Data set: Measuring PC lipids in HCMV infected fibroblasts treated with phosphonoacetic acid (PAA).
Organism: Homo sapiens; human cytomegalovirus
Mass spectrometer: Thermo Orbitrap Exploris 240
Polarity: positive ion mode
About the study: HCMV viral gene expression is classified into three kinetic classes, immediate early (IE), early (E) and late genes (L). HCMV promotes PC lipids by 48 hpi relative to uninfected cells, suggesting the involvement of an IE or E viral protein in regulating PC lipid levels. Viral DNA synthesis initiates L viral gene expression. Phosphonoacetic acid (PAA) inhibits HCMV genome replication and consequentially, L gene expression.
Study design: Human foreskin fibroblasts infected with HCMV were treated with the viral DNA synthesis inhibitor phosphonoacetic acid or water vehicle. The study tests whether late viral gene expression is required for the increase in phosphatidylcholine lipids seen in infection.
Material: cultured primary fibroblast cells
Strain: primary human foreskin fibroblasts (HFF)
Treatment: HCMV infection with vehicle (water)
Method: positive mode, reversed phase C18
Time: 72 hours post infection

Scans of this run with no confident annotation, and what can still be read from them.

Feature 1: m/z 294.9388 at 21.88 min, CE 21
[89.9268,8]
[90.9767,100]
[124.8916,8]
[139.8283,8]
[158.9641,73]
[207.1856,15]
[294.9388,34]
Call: Reads as salt cluster ion (C4O4F6Na3+).

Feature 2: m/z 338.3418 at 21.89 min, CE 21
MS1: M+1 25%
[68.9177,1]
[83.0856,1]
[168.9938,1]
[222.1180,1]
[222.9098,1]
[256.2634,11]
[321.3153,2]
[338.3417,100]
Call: C22H44NO+; most likely C22H43NO as [M+H]+. No structure assigned.
Chance of each structure for C22H43NO [M+H]+: N-cyclohexylhexadecanamide, CCCCCCCCCCCCCCCC(=O)NC1CCCCC1 0.11; something else 0.89
Annotated peaks: 338.3417 C22H44NO+ (precursor); 321.3153 C22H41O+ (loss of NH3); 256.2634 C16H34NO+ (loss of C6H10); 83.0856 C6H11+

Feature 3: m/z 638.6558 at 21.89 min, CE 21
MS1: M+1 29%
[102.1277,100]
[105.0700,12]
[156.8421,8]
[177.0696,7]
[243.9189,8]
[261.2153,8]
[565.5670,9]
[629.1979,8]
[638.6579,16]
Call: Ranked ion formulas (unconfirmed): C40H84N3O2+ (score 0.35, explains 63%). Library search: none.

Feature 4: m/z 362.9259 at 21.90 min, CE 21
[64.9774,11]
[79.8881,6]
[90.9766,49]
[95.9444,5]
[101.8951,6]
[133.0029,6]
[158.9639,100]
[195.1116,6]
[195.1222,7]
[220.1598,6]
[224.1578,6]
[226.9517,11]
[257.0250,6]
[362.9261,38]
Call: Reads as salt cluster ion (C5HO6F6Na4+).

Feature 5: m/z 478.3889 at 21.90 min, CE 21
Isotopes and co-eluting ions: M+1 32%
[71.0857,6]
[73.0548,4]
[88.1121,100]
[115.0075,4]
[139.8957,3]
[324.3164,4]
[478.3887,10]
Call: Tentative composition C29H52NO4+.
Annotated peaks: 478.3887 C29H52NO4+ (precursor); 88.1121 C5H14N+; 71.0857 C5H11+

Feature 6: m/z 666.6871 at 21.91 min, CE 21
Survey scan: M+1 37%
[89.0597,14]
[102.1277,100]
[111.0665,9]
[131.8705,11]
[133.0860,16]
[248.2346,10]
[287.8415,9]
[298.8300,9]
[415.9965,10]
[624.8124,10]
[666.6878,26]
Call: No formula scored well. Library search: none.

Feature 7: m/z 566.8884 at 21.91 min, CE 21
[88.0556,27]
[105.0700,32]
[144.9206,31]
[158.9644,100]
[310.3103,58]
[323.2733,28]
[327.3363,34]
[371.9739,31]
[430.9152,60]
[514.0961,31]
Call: Likely inorganic or metal-containing ion. A better scan would help confirm this.

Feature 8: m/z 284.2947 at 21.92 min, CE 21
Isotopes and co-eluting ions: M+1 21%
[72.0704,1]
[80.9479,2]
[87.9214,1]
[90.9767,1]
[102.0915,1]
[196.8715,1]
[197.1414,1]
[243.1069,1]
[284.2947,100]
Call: Tentative composition C18H38NO+.

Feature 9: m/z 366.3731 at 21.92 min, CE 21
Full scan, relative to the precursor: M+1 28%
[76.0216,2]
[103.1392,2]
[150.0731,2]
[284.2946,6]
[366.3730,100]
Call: Tentative composition C24H48NO+.
Chance of each structure for C24H47NO [M+H]+: N-cyclohexyloctadecanamide, CCCCCCCCCCCCCCCCCC(=O)NC1CCCCC1 0.12; something else 0.88
Annotated peaks: 366.3730 C24H48NO+ (precursor); 284.2946 C18H38NO+ (loss of C6H10)

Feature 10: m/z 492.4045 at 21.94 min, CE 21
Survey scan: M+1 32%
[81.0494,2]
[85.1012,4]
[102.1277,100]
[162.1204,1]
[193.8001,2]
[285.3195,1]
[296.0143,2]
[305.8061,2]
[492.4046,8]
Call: Tentative composition C30H54NO4+.
Annotated peaks: 492.4046 C30H54NO4+ (precursor); 102.1277 C6H16N+

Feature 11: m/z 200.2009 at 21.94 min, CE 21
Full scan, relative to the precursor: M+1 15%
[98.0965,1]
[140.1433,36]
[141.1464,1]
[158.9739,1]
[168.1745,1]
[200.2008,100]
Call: C12H26NO+; most likely C12H25NO as [M+H]+. No structure assigned.
Annotated peaks: 200.2008 C12H26NO+ (precursor); 140.1433 C9H18N+ (loss of C3H8O)

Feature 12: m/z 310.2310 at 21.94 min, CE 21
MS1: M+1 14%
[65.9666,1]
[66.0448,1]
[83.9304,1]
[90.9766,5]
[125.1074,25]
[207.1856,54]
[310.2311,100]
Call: Tentative composition C17H32N3S+.
Chance of each structure for C17H31N3S [M+H]+: N,N'-dicyclohexylthiomorpholine-4-carboximidamide, C1CCC(N=C(NC2CCCCC2)N2CCSCC2)CC1 0.46; something else 0.54
Annotated peaks: 310.2311 C17H32N3S+ (precursor); 207.1856 C13H23N2+ (loss of C4H9NS); 125.1074 C7H13N2+ (loss of C10H19NS)

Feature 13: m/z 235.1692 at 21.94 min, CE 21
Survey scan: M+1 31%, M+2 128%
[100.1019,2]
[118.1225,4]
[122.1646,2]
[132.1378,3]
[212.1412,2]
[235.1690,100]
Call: Tentative composition C15H23O2+.

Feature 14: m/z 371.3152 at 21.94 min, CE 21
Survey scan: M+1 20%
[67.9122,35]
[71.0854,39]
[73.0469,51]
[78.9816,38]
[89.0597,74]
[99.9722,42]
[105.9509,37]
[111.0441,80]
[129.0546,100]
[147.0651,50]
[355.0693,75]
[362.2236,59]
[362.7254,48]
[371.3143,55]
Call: Composition C22H43O4+; not identified further. A better scan would help confirm this.

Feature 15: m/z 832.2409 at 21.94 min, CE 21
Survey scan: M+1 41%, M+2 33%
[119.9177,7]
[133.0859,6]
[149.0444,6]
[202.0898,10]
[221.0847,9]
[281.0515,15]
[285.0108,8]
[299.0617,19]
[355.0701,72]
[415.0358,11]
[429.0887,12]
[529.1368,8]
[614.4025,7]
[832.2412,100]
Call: No formula scored well. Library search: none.

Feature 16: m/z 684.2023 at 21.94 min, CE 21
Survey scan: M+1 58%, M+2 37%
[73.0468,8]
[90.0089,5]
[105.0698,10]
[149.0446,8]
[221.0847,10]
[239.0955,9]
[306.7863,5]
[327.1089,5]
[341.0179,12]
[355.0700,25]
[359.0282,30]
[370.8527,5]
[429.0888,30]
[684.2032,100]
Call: Likely siloxane background ion.

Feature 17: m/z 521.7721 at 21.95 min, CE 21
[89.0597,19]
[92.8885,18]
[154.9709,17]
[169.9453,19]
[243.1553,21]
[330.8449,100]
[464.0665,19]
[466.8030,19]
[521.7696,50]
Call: Likely inorganic or metal-containing ion.

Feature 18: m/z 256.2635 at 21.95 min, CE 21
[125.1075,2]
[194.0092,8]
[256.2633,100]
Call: Tentative composition C16H34NO+. Possibly formed in the source. The spectrum may be mixed.

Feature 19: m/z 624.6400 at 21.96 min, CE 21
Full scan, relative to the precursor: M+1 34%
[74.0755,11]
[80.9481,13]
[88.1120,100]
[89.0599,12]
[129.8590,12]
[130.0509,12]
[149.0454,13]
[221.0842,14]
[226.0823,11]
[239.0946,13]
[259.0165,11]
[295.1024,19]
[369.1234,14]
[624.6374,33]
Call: No formula scored well. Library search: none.

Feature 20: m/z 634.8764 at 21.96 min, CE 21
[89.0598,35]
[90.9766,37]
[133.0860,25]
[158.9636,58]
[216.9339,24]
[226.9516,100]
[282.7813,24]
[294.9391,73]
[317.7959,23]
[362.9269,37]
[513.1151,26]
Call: Likely inorganic or metal-containing ion.

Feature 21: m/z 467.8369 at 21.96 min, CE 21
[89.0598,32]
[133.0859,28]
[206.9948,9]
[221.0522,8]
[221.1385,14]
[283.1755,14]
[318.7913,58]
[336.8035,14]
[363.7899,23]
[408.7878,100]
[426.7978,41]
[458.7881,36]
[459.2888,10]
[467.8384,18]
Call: Likely inorganic or metal-containing ion. The spectrum may be mixed.

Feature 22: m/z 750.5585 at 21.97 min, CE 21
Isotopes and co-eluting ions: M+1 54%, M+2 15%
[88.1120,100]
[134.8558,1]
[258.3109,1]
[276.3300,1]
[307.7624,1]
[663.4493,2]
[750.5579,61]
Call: Ranked ion formulas (unconfirmed): C47H77NO4P+ (score 0.15, explains 64%). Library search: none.

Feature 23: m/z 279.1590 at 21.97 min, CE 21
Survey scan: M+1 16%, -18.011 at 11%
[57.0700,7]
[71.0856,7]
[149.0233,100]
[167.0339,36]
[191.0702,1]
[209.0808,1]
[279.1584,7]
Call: Tentatively MEHP, CCCCC(CC)COC(=O)c1ccccc1C(=O)O (C16H22O4, [M+H]+).
Chance of each structure for C16H22O4 [M+H]+: MEHP, CCCCC(CC)COC(=O)c1ccccc1C(=O)O 0.67; Octyl hydrogen phthalate, CCCCCCCCOC(=O)c1ccccc1C(=O)O 0.04; something else 0.29
Annotated peaks: 279.1584 C16H23O4+ (precursor); 167.0339 C8H7O4+ (loss of C8H16); 149.0233 C8H5O3+ (loss of C8H18O); 71.0856 C5H11+; 57.0700 C4H9+

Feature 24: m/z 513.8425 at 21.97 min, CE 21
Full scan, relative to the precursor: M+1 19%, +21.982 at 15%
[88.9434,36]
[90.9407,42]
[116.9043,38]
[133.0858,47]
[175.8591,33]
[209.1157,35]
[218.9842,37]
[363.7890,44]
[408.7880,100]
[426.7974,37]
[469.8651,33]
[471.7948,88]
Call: Likely inorganic or metal-containing ion.

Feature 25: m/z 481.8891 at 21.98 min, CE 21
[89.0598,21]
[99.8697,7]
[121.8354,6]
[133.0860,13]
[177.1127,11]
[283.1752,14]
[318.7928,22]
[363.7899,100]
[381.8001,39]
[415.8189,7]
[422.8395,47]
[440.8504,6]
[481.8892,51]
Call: Likely inorganic or metal-containing ion. The spectrum may be mixed.

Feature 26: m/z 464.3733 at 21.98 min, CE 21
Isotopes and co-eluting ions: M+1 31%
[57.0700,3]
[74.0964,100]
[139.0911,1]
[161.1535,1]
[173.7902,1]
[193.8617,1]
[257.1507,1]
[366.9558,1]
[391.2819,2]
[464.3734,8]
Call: Tentative composition C28H50NO4+.
Annotated peaks: 464.3734 C28H50NO4+ (precursor); 74.0964 C4H12N+

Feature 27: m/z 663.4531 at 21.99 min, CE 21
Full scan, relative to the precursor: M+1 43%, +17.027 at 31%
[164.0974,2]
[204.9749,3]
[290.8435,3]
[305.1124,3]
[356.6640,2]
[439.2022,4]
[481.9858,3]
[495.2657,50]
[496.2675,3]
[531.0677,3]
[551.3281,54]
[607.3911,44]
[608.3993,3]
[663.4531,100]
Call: Likely Tris(2,4-di-tert-butylphenyl)phosphate, CC(C)(C)c1ccc(OP(=O)(Oc2ccc(C(C)(C)C)cc2C(C)(C)C)Oc2ccc(C(C)(C)C)cc2C(C)(C)C)c(C(C)(C)C)c1 or a close isomer (C42H63O4P, [M+H]+).
Chance of each structure for C42H63O4P [M+H]+: Tris(2,4-di-tert-butylphenyl)phosphate, CC(C)(C)c1ccc(OP(=O)(Oc2ccc(C(C)(C)C)cc2C(C)(C)C)Oc2ccc(C(C)(C)C)cc2C(C)(C)C)c(C(C)(C)C)c1 0.39; tris(3,5-ditert-butylphenyl) phosphate, CC(C)(C)c1cc(OP(=O)(Oc2cc(C(C)(C)C)cc(C(C)(C)C)c2)Oc2cc(C(C)(C)C)cc(C(C)(C)C)c2)cc(C(C)(C)C)c1 0.04; something else 0.57
Annotated peaks: 663.4531 C42H64O4P+ (precursor); 607.3911 C38H56O4P+ (loss of C4H8); 551.3281 C34H48O4P+ (loss of C8H16); 495.2657 C30H40O4P+ (loss of C12H24); 439.2022 C26H32O4P+

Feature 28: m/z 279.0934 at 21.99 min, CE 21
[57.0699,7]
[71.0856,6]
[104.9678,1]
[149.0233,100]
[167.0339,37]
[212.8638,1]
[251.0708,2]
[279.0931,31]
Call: No formula scored well. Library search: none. The spectrum may be mixed.

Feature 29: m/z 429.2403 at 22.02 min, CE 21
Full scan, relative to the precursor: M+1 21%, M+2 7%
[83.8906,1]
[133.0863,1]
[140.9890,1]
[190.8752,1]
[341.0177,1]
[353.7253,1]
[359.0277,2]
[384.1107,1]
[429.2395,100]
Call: Likely siloxane background ion. A better scan would help confirm this.
